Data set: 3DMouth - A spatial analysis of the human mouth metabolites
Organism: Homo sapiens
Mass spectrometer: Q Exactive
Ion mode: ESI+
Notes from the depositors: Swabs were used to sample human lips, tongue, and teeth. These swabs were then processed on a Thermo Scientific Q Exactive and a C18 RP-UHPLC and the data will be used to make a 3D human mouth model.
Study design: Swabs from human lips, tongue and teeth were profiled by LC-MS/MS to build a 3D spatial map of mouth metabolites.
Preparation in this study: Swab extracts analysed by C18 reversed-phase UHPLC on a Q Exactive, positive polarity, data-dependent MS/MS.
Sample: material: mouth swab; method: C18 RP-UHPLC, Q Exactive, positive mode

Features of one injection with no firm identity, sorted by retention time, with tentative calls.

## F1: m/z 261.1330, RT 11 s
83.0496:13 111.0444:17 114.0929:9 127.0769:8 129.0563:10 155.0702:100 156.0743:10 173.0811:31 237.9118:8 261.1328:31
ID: Reads as magnesium adduct ion (MgC12H19N3O2+). Estimated probability 0.65.

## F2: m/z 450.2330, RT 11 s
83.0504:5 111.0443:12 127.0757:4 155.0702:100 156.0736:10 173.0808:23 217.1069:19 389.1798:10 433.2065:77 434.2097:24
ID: Likely 1,4,7,14,17,20-hexaoxacyclohexacosane-8,13,21,26-tetrone, O=C1CCCCC(=O)OCCOCCOC(=O)CCCCC(=O)OCCOCCO1 (C20H32O10, [M+NH4]+). Estimated probability 0.74.
Chance of each structure for C20H32O10 [M+NH4]+: 1,4,7,14,17,20-hexaoxacyclohexacosane-8,13,21,26-tetrone, O=C1CCCCC(=O)OCCOCCOC(=O)CCCCC(=O)OCCOCCO1 0.74; none of these 0.26
Annotated peaks: 433.2065 C20H33O10+ (NH3 lost); 389.1798 C18H29O9+ (C2H7NO lost); 127.0757 C7H11O2+; 111.0443 C6H7O2+; 83.0504 C5H7O+

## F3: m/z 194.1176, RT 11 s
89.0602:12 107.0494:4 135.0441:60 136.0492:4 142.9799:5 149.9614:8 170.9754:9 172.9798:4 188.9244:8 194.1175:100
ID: The ion is C11H16NO2+. A better scan would help confirm this. Estimated probability 0.96.
Annotated peaks: 194.1175 precursor; 135.0441 C8H7O2+ (C3H9N lost); 107.0494 C7H7O+ (C4H9NO lost)

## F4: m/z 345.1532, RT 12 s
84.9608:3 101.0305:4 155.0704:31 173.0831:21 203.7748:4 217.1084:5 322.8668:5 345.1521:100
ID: Ion formula probably C16H25O8+. May be an in-source fragment.

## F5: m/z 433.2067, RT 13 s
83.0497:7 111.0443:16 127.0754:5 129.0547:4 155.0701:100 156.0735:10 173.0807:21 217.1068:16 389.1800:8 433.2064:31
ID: Tentatively 1,4,7,14,17,20-hexaoxacyclohexacosane-8,13,21,26-tetrone, O=C1CCCCC(=O)OCCOCCOC(=O)CCCCC(=O)OCCOCCO1 (C20H32O10, [M+H]+). Likely class: Carboxylic acids and derivatives. Estimated probability 0.67.
Chance of each structure for C20H32O10 [M+H]+: 1,4,7,14,17,20-hexaoxacyclohexacosane-8,13,21,26-tetrone, O=C1CCCCC(=O)OCCOCCOC(=O)CCCCC(=O)OCCOCCO1 0.67; none of these 0.33
Annotated peaks: 433.2064 precursor; 389.1800 C18H29O9+ (C2H4O lost); 127.0754 C7H11O2+; 111.0443 C6H7O2+; 83.0497 C5H7O+

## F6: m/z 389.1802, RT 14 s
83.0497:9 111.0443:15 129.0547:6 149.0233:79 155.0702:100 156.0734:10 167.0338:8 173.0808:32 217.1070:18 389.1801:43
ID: Tentatively 1,4,7,14,17-pentaoxacyclotricosane-8,13,18,23-tetrone, O=C1CCCCC(=O)OCCOC(=O)CCCCC(=O)OCCOCCO1 (C18H28O9, [M+H]+). Estimated probability 0.65.
Chance of each structure for C18H28O9 [M+H]+: 1,4,7,14,17-pentaoxacyclotricosane-8,13,18,23-tetrone, O=C1CCCCC(=O)OCCOC(=O)CCCCC(=O)OCCOCCO1 0.65; none of these 0.35
Annotated peaks: 389.1801 precursor; 167.0338 C8H7O4+; 149.0233 C8H5O3+; 129.0547 C6H9O3+; 111.0443 C6H7O2+; 83.0497 C5H7O+

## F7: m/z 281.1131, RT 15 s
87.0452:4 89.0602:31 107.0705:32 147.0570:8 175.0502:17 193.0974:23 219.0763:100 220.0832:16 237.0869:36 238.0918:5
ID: Ion formula probably C13H17N2O5+. A better scan would help confirm this. Estimated probability 0.64.
Chance of each structure for C13H18N2O6 [M+H-H2O]+: Cc1ccc(NC(=O)OCCO)cc1NC(=O)OCCO 0.18; none of these 0.82
Annotated peaks: 237.0869 C11H13N2O4+ (C2H4O lost); 219.0763 C11H11N2O3+ (C2H6O2 lost); 193.0974 C10H13N2O2+ (C3H4O3 lost); 175.0502 C9H7N2O2+; 107.0705 C4H11O3+; 89.0602 C4H9O2+

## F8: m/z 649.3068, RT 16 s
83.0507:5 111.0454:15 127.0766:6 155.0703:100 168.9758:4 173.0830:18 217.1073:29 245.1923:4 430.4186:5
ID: By mass alone: 127.0766 C7H11O2+, 111.0454 C6H7O2+.

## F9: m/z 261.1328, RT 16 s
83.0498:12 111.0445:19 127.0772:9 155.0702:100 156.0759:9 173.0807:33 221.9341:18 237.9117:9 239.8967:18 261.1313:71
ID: Reads as magnesium adduct ion (MgC12H19N3O2+). Estimated probability 0.65.

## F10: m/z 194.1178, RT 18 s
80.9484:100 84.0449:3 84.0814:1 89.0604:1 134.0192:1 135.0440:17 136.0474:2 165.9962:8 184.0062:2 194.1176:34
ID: Ion formula probably C11H16NO2+. A better scan would help confirm this. Much of the strong signal is not assigned to this ion.

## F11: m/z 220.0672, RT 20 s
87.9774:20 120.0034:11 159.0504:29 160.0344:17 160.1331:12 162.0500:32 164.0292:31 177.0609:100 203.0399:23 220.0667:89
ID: Precursor loses NH3 to 203.0399, HNCO to 177.0609.

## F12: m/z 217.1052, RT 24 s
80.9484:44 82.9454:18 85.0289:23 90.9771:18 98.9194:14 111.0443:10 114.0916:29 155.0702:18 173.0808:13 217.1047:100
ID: Unknown.

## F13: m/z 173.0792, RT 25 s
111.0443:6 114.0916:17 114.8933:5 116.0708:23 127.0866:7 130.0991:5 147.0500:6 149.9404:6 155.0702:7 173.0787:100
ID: By mass alone: 116.0708 C5H10NO2+.

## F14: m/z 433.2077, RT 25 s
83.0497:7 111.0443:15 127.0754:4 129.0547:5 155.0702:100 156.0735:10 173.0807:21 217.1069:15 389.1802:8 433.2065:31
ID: Tentatively 1,4,7,14,17,20-hexaoxacyclohexacosane-8,13,21,26-tetrone, O=C1CCCCC(=O)OCCOCCOC(=O)CCCCC(=O)OCCOCCO1 (C20H32O10, [M+H]+). Likely class: Carboxylic acids and derivatives. Estimated probability 0.67.
Chance of each structure for C20H32O10 [M+H]+: 1,4,7,14,17,20-hexaoxacyclohexacosane-8,13,21,26-tetrone, O=C1CCCCC(=O)OCCOCCOC(=O)CCCCC(=O)OCCOCCO1 0.67; none of these 0.33
Annotated peaks: 433.2065 precursor; 389.1802 C18H29O9+ (C2H4O lost); 129.0547 C6H9O3+; 127.0754 C7H11O2+; 111.0443 C6H7O2+; 83.0497 C5H7O+

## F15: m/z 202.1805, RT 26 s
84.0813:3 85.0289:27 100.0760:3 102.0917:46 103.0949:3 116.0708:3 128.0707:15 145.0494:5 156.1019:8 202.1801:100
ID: Tentatively 4-Hydroxy-1-(2-hydroxyethyl)-2,2,6,6-tetramethylpiperidine, CC1(C)CC(O)CC(C)(C)N1CCO (C11H23NO2, [M+H]+). Estimated probability 0.64.
Chance of each structure for C11H23NO2 [M+H]+: 4-Hydroxy-1-(2-hydroxyethyl)-2,2,6,6-tetramethylpiperidine, CC1(C)CC(O)CC(C)(C)N1CCO 0.64; none of these 0.36
Annotated peaks: 202.1801 precursor; 116.0708 C5H10NO2+ (C6H14 lost); 102.0917 C5H12NO+; 100.0760 C5H10NO+; 85.0289 C4H5O2+; 84.0813 C5H10N+

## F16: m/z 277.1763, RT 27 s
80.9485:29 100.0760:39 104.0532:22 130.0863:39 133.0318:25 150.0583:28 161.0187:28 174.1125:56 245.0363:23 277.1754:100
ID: The ion is C12H25N2O5+. A better scan would help confirm this.

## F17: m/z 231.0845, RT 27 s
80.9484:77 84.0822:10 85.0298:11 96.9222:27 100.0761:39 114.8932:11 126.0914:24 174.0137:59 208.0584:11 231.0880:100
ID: Unassigned.

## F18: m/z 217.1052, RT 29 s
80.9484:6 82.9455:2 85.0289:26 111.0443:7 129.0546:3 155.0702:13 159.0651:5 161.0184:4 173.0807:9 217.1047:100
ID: Ion formula probably C9H14N4NaO+. A better scan would help confirm this.

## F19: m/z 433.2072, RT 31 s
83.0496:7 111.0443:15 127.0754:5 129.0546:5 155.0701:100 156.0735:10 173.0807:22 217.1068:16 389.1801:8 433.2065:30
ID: Tentatively 1,4,7,14,17,20-hexaoxacyclohexacosane-8,13,21,26-tetrone, O=C1CCCCC(=O)OCCOCCOC(=O)CCCCC(=O)OCCOCCO1 (C20H32O10, [M+H]+). Estimated probability 0.67.
Chance of each structure for C20H32O10 [M+H]+: 1,4,7,14,17,20-hexaoxacyclohexacosane-8,13,21,26-tetrone, O=C1CCCCC(=O)OCCOCCOC(=O)CCCCC(=O)OCCOCCO1 0.67; none of these 0.33
Annotated peaks: 433.2065 precursor; 389.1801 C18H29O9+ (C2H4O lost); 129.0546 C6H9O3+; 127.0754 C7H11O2+; 111.0443 C6H7O2+; 83.0496 C5H7O+

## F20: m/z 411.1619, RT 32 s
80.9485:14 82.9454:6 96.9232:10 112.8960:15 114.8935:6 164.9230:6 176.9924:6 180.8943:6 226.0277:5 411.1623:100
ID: Ion formula probably C18H28NaO9+. This ion alone may not settle the call.

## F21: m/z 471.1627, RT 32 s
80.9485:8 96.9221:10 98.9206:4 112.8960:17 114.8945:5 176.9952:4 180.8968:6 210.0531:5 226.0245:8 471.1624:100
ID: Unassigned.

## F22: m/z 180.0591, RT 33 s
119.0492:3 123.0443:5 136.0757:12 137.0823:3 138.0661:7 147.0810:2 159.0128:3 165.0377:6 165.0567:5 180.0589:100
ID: No annotation.

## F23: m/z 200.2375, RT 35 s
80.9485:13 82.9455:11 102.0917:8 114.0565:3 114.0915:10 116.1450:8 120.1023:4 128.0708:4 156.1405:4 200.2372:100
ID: Ion formula probably C13H30N+.

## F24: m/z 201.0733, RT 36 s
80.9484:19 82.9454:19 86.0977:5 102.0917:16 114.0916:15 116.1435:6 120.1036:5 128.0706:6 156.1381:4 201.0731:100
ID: No annotation.

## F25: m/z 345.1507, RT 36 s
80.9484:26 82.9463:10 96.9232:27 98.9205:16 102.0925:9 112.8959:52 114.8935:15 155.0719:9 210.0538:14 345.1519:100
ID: The ion is C14H26NaO8+. This ion alone may not settle the call. Much of the strong signal is not assigned to this ion.

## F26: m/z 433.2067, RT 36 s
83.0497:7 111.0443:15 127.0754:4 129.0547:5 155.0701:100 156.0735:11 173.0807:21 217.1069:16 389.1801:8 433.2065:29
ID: Tentatively 1,4,7,14,17,20-hexaoxacyclohexacosane-8,13,21,26-tetrone, O=C1CCCCC(=O)OCCOCCOC(=O)CCCCC(=O)OCCOCCO1 (C20H32O10, [M+H]+). Likely class: Carboxylic acids and derivatives. Estimated probability 0.67.
Chance of each structure for C20H32O10 [M+H]+: 1,4,7,14,17,20-hexaoxacyclohexacosane-8,13,21,26-tetrone, O=C1CCCCC(=O)OCCOCCOC(=O)CCCCC(=O)OCCOCCO1 0.67; none of these 0.33
Annotated peaks: 433.2065 precursor; 389.1801 C18H29O9+ (C2H4O lost); 129.0547 C6H9O3+; 127.0754 C7H11O2+; 111.0443 C6H7O2+; 83.0497 C5H7O+

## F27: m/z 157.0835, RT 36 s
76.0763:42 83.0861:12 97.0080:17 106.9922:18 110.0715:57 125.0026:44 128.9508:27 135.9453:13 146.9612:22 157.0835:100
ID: Ion formula probably C6H14NaO3+. This spectrum alone may not be enough to confirm it. Much of the strong signal is not assigned to this ion.

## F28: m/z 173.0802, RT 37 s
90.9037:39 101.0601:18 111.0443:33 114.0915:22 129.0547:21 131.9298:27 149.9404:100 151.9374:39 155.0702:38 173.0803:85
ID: The ion is C8H13O4+. A better scan would help confirm this. Much of the strong signal is not assigned to this ion.

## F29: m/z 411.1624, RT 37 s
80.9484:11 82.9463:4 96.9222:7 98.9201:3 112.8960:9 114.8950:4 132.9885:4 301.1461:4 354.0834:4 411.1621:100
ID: The ion is C18H28NaO9+. This ion alone may not settle the call.

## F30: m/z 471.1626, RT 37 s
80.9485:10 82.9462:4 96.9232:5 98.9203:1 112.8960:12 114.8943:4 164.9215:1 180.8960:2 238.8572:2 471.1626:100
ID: Ion formula probably C20H32KO10+. This ion alone may not settle the call.

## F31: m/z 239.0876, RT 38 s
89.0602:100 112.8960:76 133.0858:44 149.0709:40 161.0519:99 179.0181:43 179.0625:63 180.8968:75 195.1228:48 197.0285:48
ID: By mass alone: 89.0602 C4H9O2+.

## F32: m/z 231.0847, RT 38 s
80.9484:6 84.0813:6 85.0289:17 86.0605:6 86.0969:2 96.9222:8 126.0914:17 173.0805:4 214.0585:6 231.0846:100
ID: Likely formula C9H12N4O2 ([M+Na]+, ion C9H12N4NaO2+). A better scan would help confirm this. Estimated probability 0.78.
Annotated peaks: 231.0846 precursor; 214.0585 C9H9N3NaO2+ (NH3 lost); 126.0914 C7H12NO+; 86.0605 C4H8NO+; 85.0289 C4H5O2+; 84.0813 C5H10N+

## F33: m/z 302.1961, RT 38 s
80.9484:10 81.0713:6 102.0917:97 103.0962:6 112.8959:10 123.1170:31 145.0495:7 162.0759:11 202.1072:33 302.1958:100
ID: [M+H]+ of C15H27NO5; a weak lead is CC1(C)CC(OC(=O)CCC(=O)O)CC(C)(C)N1CCO or something close to it. Estimated probability 0.50.
Chance of each structure for C15H27NO5 [M+H]+: CC1(C)CC(O)CC(C)(C)N1CCOC(=O)CCC(=O)O 0.30; CC1(C)CC(OC(=O)CCC(=O)O)CC(C)(C)N1CCO 0.30; none of these 0.40
Annotated peaks: 302.1958 precursor; 202.1072 C9H16NO4+; 162.0759 C6H12NO4+; 145.0495 C6H9O4+; 123.1170 C9H15+; 102.0917 C5H12NO+; 81.0713 C6H9+

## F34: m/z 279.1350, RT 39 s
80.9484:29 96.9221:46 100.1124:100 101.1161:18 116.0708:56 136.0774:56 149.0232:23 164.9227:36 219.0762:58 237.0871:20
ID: [M+H]+ of C14H18N2O4; probably tyrosyl-proline, NC(Cc1ccc(O)cc1)C(=O)N1CCCC1C(=O)O or a near isomer. Likely class: Carboxylic acids and derivatives. A better scan would help confirm this. Estimated probability 0.72.
Chance of each structure for C14H18N2O4 [M+H]+: tyrosyl-proline, NC(Cc1ccc(O)cc1)C(=O)N1CCCC1C(=O)O 0.34; none of these 0.66
Annotated peaks: 237.0871 C11H13N2O4+ (C3H6 lost); 219.0762 C11H11N2O3+ (C3H8O lost); 149.0232 C8H5O3+; 116.0708 C5H10NO2+; 100.1124 C6H14N+
